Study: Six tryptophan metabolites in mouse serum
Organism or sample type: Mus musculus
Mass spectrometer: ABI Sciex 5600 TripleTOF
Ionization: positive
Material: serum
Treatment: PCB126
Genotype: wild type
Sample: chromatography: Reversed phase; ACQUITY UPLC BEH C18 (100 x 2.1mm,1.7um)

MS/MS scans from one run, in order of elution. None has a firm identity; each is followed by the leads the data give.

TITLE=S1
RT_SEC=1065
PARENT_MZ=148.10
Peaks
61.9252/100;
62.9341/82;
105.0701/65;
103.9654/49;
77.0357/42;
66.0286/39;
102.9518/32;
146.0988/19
Reads as inorganic or metal-containing ion. A better scan would help confirm this.

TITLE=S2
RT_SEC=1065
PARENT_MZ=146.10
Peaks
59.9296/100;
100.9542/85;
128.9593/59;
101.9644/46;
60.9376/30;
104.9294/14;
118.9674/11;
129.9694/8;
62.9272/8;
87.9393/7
Reads as inorganic or metal-containing ion.

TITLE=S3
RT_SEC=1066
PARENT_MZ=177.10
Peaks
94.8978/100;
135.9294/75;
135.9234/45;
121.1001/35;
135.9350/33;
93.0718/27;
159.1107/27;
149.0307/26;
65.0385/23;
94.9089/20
No confident formula. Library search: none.

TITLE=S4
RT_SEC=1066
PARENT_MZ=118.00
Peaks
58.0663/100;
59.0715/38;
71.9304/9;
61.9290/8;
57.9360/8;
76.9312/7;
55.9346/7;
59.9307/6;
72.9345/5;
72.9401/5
Reads as inorganic or metal-containing ion. A better scan would help confirm this.

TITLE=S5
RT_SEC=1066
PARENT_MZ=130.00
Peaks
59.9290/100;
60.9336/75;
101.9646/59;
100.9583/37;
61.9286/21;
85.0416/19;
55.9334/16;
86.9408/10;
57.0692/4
Reads as inorganic or metal-containing ion.

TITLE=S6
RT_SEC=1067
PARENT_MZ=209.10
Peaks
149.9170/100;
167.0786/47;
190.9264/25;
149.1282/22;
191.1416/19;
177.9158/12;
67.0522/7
Reads as inorganic or metal-containing ion. A better scan would help confirm this.

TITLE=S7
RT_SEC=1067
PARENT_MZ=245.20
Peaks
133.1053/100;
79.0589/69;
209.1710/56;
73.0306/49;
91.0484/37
Reads as inorganic or metal-containing ion. A better scan would help confirm this.

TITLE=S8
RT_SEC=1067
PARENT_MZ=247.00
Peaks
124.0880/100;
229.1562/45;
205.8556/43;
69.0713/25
Reads as inorganic or metal-containing ion. A better scan would help confirm this.

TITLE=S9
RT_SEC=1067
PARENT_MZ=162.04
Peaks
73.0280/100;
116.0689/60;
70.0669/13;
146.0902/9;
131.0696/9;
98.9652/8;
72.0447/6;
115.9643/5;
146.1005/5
No confident formula. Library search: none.

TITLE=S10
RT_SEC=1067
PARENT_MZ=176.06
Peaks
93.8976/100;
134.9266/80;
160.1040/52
Reads as inorganic or metal-containing ion. A better scan would help confirm this.

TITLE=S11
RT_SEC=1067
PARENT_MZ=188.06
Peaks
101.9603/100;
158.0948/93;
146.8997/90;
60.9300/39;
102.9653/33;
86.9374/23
Reads as inorganic or metal-containing ion.

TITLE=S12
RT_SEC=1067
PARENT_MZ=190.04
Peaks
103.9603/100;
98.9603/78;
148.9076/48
Reads as inorganic or metal-containing ion. A better scan would help confirm this.

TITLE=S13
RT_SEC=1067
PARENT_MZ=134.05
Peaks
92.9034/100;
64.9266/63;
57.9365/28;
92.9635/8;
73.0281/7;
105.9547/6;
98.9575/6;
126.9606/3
Reads as inorganic or metal-containing ion.

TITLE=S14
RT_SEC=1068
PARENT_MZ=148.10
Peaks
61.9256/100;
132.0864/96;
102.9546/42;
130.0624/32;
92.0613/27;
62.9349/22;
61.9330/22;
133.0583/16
Reads as inorganic or metal-containing ion. A better scan would help confirm this.

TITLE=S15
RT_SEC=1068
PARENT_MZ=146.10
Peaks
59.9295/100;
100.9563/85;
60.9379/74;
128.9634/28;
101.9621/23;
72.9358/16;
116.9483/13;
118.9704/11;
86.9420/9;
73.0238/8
Reads as inorganic or metal-containing ion.
